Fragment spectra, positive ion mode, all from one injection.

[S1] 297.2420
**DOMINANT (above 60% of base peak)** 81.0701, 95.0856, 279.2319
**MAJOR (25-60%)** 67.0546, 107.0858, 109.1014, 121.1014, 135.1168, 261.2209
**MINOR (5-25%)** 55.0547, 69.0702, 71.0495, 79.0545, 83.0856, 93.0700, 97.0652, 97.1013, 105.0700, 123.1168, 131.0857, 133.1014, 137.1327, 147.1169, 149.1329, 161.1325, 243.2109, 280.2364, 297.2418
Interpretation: A weak lead: FA 18:1;O2, C18H34O4, [M+H-H2O]+. Estimated probability 0.55. It comes off at 4.3 min.
Annotated peaks: 297.2418: C18H33O3+ precursor; 279.2319: C18H31O2+; 261.2209: C18H29O+; 243.2109: C18H27+; 161.1325: C12H17+; 149.1329: C11H17+; 147.1169: C11H15+; 137.1327: C10H17+; 135.1168: C10H15+; 133.1014: C10H13+; 131.0857: C10H11+; 123.1168: C9H15+; 121.1014: C9H13+; 109.1014: C8H13+; 107.0858: C8H11+; 105.0700: C8H9+; 97.1013: C7H13+; 97.0652: C6H9O+; 95.0856: C7H11+; 93.0700: C7H9+; 83.0856: C6H11+; 81.0701: C6H9+; 79.0545: C6H7+; 71.0495: C4H7O+; 69.0702: C5H9+; 67.0546: C5H7+; 55.0547: C4H7+

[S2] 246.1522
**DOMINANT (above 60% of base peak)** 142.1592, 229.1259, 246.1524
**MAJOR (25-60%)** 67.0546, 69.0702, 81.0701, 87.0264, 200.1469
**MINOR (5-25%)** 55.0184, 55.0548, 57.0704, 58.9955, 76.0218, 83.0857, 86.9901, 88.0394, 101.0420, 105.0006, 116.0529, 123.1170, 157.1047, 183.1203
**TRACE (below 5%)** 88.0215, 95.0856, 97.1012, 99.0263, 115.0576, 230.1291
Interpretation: [M+H]+ of C12H23NO2S, probably 2-octyl-1,3-thiazolidine-4-carboxylic acid, CCCCCCCCC1NC(C(=O)O)CS1. Class: Carboxylic acids and derivatives. Estimated probability 0.70. It comes off at 4.4 min.
Annotated peaks: 246.1524: C12H24NO2S+ precursor; 229.1259: C12H21O2S+; 200.1469: C11H22NS+; 183.1203: C11H19S+; 157.1047: C9H17S+; 142.1592: C9H20N+; 123.1170: C9H15+; 116.0529: C5H10NS+; 105.0006: C3H5O2S+; 101.0420: C5H9S+; 97.1012: C7H13+; 88.0394: C3H6NO2+; 88.0215: C3H6NS+; 87.0264: C4H7S+; 86.9901: C3H3OS+; 83.0857: C6H11+; 81.0701: C6H9+; 76.0218: C2H6NS+; 69.0702: C5H9+; 67.0546: C5H7+; 58.9955: C2H3S+; 57.0704: C4H9+ from *CCCC; 55.0548: C4H7+; 55.0184: C3H3O+
Chance of each structure for C12H23NO2S [M+H]+: 70% 2-octyl-1,3-thiazolidine-4-carboxylic acid, CCCCCCCCC1NC(C(=O)O)CS1; 30% not listed

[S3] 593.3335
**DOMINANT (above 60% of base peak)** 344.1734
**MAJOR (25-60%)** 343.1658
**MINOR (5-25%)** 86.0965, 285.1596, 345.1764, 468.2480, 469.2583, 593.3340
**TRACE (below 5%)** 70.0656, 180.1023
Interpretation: Ion C33H45N4O6+, likely [M+H]+ of C33H44N4O6; structure open. Estimated probability 0.74. It comes off at 4.4 min.
Annotated peaks: 593.3340: C33H45N4O6+ precursor; 469.2583: C28H37O6+; 344.1734: C19H24N2O4+•; 343.1658: C19H23N2O4+; 285.1596: C17H21N2O2+; 86.0965: C5H12N+
Chance of each structure for C33H44N4O6 [M+H]+: 16% CCC1=C(C)C(Cc2[nH]c(C=C3N=C(CC4NC(=O)C(C)C4CC)C(C)=C3CCC(=O)O)c(CCC(=O)O)c2C)NC1=O (in silico); 84% not listed

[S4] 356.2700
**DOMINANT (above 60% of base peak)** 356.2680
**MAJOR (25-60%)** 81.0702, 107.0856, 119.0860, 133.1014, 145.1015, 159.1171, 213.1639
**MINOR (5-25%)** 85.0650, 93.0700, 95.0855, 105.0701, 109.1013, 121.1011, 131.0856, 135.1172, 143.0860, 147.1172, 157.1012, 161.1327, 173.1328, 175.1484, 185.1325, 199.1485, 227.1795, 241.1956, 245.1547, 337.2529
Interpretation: Ranked ion formulas (unconfirmed): C22H34N3O+ 0.57. If right, neutral C22H33N3O, [M+H]+. Under C22H34N3O+: fragment formulas: 241.1956 C18H25+, 227.1795 C17H23+, 213.1639 C16H21+, 199.1485 C15H19+, 185.1325 C14H17+, 175.1484 C13H19+, 173.1328 C13H17+, 161.1327 C12H17+, 159.1171 C12H15+, 157.1012 C12H13+, 147.1172 C11H15+, 145.1015 C11H13+, 143.0860 C11H11+, 135.1172 C10H15+, 133.1014 C10H13+, 131.0856 C10H11+, 121.1011 C9H13+, 119.0860 C9H11+, 109.1013 C8H13+, 107.0856 C8H11+, 105.0701 C8H9+, 95.0855 C7H11+, 93.0700 C7H9+, 85.0650 C5H9O+, 81.0702 C6H9+. It comes off at 4.4 min.

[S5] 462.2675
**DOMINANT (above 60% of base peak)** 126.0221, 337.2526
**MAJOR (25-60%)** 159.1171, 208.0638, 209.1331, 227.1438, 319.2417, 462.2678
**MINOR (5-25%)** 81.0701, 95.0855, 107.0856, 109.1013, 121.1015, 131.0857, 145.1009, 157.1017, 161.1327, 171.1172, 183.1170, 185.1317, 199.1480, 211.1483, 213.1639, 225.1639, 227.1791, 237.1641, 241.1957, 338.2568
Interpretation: Best ion formula, uncertain: C26H40NO4S+. Estimated probability 0.64. It comes off at 4.4 min.
Annotated peaks: 462.2678: C26H40NO4S+ precursor; 337.2526: C24H33O+; 319.2417: C24H31+; 241.1957: C18H25+; 237.1641: C18H21+; 227.1791: C17H23+; 227.1438: C16H19O+; 225.1639: C17H21+; 213.1639: C16H21+; 211.1483: C16H19+; 209.1331: C16H17+; 208.0638: C7H14NO4S+; 199.1480: C15H19+; 183.1170: C14H15+; 171.1172: C13H15+; 161.1327: C12H17+; 159.1171: C12H15+; 157.1017: C12H13+; 145.1009: C11H13+; 131.0857: C10H11+; 126.0221: C2H8NO3S+; 121.1015: C9H13+; 109.1013: C8H13+; 107.0856: C8H11+; 95.0855: C7H11+; 81.0701: C6H9+

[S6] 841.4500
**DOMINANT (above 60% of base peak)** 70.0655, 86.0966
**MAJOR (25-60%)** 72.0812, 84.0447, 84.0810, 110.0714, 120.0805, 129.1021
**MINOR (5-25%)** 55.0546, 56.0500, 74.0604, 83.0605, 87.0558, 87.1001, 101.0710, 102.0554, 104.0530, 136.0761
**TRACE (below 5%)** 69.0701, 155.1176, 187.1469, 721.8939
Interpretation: Low-mass fragments fit 136.0761 C8H10NO+, 120.0805 C8H10N+, 110.0714 C5H8N3+, 102.0554 C4H8NO2+, 101.0710 C4H9N2O+, 87.0558 C3H7N2O+, 86.0966 C5H12N+, 84.0810 C5H10N+, 84.0447 C4H6NO+, 83.0605 C4H7N2+, 74.0604 C3H8NO+, 72.0812 C4H10N+, 70.0655 C4H8N+, 56.0500 C3H6N+, 55.0546 C4H7+. Often a marker: 136.0761 (tyrosine immonium), 120.0805 (phenylalanine immonium), 110.0714 (histidine immonium); isomers are possible. It comes off at 4.4 min.

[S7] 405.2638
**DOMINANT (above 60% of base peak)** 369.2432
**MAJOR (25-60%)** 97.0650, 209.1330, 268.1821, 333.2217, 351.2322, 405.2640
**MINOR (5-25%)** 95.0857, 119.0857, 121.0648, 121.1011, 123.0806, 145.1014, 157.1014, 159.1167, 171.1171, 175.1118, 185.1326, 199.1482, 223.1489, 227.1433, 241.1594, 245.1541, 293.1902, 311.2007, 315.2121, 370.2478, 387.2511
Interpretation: Tentatively 7alpha,12alpha-dihydroxy-3-oxochol-4-en-24-oate, CC(CCC(=O)O)C1CCC2C3C(O)CC4=CC(=O)CCC4(C)C3CC(O)C12C or a related isomer (C24H36O5, [M+H]+). Class: Steroids and steroid derivatives. Estimated probability 0.51. It comes off at 4.4 min.
Annotated peaks: 405.2640: C24H37O5+ precursor; 369.2432: C24H33O3+; 351.2322: C24H31O2+; 333.2217: C24H29O+; 315.2121: C24H27+; 311.2007: C21H27O2+; 293.1902: C21H25O+; 268.1821: C19H24O+•; 245.1541: C16H21O2+; 241.1594: C17H21O+; 227.1433: C16H19O+; 209.1330: C16H17+; 199.1482: C15H19+; 185.1326: C14H17+; 175.1118: C12H15O+; 171.1171: C13H15+; 159.1167: C12H15+; 157.1014: C12H13+; 145.1014: C11H13+; 123.0806: C8H11O+; 121.1011: C9H13+; 121.0648: C8H9O+; 119.0857: C9H11+; 97.0650: C6H9O+; 95.0857: C7H11+
Chance of each structure for C24H36O5 [M+H]+: 36% 7alpha,12alpha-dihydroxy-3-oxochol-4-en-24-oate, CC(CCC(=O)O)C1CCC2C3C(O)CC4=CC(=O)CCC4(C)C3CC(O)C12C; 12% 3alpha,12alpha-Dihydroxy-6-oxo-5beta-chol-7-en-24-oic Acid, CC(CCC(=O)O)C1CCC2C3=CC(=O)C4CC(O)CCC4(C)C3CC(O)C21C; 52% not listed

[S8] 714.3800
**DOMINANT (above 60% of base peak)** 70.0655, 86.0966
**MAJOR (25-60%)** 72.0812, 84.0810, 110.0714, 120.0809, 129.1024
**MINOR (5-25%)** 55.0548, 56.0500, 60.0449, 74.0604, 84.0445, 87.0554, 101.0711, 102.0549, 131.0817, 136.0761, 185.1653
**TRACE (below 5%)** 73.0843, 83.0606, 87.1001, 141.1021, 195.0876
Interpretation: Low-mass fragments fit 136.0761 C8H10NO+, 131.0817 C5H11N2O2+, 129.1024 C6H13N2O+, 120.0809 C8H10N+, 110.0714 C5H8N3+, 102.0549 C4H8NO2+, 101.0711 C4H9N2O+, 87.0554 C3H7N2O+, 86.0966 C5H12N+, 84.0810 C5H10N+, 84.0445 C4H6NO+, 74.0604 C3H8NO+, 72.0812 C4H10N+, 70.0655 C4H8N+, 60.0449 C2H6NO+, 56.0500 C3H6N+, 55.0548 C4H7+. Often a marker: 120.0809 (phenylalanine immonium), 110.0714 (histidine immonium), 86.0966 (leucine or isoleucine immonium); isomers are possible. It comes off at 4.5 min.

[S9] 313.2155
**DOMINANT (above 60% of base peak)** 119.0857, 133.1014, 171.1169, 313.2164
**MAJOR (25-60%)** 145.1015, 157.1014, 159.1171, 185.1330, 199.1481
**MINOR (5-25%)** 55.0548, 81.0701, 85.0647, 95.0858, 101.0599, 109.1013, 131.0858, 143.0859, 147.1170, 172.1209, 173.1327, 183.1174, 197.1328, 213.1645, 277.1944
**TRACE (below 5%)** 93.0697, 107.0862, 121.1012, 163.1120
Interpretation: Best ion formula, uncertain: C21H29O2+. Estimated probability 0.81. It comes off at 4.5 min.
Annotated peaks: 313.2164: C21H29O2+ precursor; 277.1944: C21H25+; 213.1645: C16H21+; 199.1481: C15H19+; 197.1328: C15H17+; 185.1330: C14H17+; 183.1174: C14H15+; 173.1327: C13H17+; 171.1169: C13H15+; 163.1120: C11H15O+; 159.1171: C12H15+; 157.1014: C12H13+; 147.1170: C11H15+; 145.1015: C11H13+; 143.0859: C11H11+; 133.1014: C10H13+; 131.0858: C10H11+; 121.1012: C9H13+; 119.0857: C9H11+; 109.1013: C8H13+; 107.0862: C8H11+; 101.0599: C5H9O2+; 95.0858: C7H11+; 93.0697: C7H9+; 85.0647: C5H9O+; 81.0701: C6H9+; 55.0548: C4H7+

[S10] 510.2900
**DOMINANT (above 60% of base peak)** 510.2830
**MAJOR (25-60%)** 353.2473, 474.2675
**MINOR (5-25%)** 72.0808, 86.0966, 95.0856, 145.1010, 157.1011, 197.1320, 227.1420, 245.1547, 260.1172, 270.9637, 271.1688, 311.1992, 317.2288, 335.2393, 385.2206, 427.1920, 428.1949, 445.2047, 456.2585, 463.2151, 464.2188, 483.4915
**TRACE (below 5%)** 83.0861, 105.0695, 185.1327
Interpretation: Precursor loses 3 H2O to 456.2585. Low-mass fragments fit 157.1011 C12H13+, 145.1010 C11H13+, 105.0695 C8H9+, 95.0856 C7H11+, 86.0966 C5H12N+, 83.0861 C6H11+, 72.0808 C4H10N+. Often a marker: 86.0966 (leucine or isoleucine immonium); isomers are possible. It comes off at 4.5 min.

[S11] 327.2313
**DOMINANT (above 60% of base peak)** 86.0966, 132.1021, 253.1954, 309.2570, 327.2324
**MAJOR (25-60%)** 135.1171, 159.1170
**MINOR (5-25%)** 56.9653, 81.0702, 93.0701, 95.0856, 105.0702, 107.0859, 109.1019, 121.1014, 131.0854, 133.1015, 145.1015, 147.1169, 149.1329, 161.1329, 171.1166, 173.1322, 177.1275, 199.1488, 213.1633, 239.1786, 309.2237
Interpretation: Low-mass fragments fit 173.1322 C13H17+, 171.1166 C13H15+, 161.1329 C12H17+, 159.1170 C12H15+, 149.1329 C11H17+, 147.1169 C11H15+, 145.1015 C11H13+, 135.1171 C10H15+, 133.1015 C10H13+, 131.0854 C10H11+, 121.1014 C9H13+, 109.1019 C8H13+, 107.0859 C8H11+, 105.0702 C8H9+, 95.0856 C7H11+, 93.0701 C7H9+, 86.0966 C5H12N+, 81.0702 C6H9+. Often a marker: 86.0966 (leucine or isoleucine immonium); isomers are possible. It comes off at 4.5 min.

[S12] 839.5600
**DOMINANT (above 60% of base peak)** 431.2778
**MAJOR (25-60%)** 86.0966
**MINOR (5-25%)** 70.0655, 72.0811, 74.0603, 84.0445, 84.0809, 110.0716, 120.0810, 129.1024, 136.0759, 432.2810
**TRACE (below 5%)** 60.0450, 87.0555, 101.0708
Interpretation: Low-mass fragments fit 136.0759 C8H10NO+, 129.1024 C6H13N2O+, 120.0810 C8H10N+, 110.0716 C5H8N3+, 86.0966 C5H12N+, 84.0809 C5H10N+, 84.0445 C4H6NO+, 74.0603 C3H8NO+, 72.0811 C4H10N+, 70.0655 C4H8N+. Often a marker: 86.0966 (leucine or isoleucine immonium), 70.0655 (proline immonium); isomers are possible. It comes off at 4.5 min.

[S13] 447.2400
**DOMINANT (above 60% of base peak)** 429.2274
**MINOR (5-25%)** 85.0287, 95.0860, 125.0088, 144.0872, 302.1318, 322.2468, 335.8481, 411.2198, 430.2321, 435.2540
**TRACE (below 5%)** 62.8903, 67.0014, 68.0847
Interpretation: Ranked ion formulas (unconfirmed): C26H31N4O3+ 0.14. Low-mass fragments fit 95.0860 C7H11+, 85.0287 C4H5O2+. It comes off at 4.6 min.

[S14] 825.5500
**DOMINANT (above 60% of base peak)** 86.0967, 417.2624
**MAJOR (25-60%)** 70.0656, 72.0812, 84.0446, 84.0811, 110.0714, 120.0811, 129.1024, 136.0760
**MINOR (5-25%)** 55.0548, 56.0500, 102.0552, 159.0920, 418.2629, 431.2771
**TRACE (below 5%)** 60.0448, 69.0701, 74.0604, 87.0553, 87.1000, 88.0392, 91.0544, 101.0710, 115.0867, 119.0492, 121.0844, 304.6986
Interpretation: Low-mass fragments fit 159.0920 C10H11N2+, 136.0760 C8H10NO+, 129.1024 C6H13N2O+, 120.0811 C8H10N+, 110.0714 C5H8N3+, 102.0552 C4H8NO2+, 86.0967 C5H12N+, 84.0811 C5H10N+, 84.0446 C4H6NO+, 72.0812 C4H10N+, 70.0656 C4H8N+, 56.0500 C3H6N+, 55.0548 C4H7+. Often a marker: 136.0760 (tyrosine immonium), 120.0811 (phenylalanine immonium), 110.0714 (histidine immonium); isomers are possible. It comes off at 4.6 min.

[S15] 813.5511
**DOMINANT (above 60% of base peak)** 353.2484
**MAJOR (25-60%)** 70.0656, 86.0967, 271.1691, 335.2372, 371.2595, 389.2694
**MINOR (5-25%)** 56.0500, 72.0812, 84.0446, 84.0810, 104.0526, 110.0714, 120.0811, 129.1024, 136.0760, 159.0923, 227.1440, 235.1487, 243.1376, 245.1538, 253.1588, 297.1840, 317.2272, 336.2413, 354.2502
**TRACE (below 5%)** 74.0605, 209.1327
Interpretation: Low-mass fragments fit 159.0923 C10H11N2+, 136.0760 C8H10NO+, 129.1024 C6H13N2O+, 120.0811 C8H10N+, 110.0714 C5H8N3+, 86.0967 C5H12N+, 84.0810 C5H10N+, 84.0446 C4H6NO+, 72.0812 C4H10N+, 70.0656 C4H8N+, 56.0500 C3H6N+. Often a marker: 120.0811 (phenylalanine immonium), 110.0714 (histidine immonium), 86.0967 (leucine or isoleucine immonium); isomers are possible. It comes off at 4.6 min.

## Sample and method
Species: Mus musculus
MS platform: Q Exactive
Sample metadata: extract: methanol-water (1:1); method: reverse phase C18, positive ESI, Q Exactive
Title: ABX 3D Mouse Plates 1-16
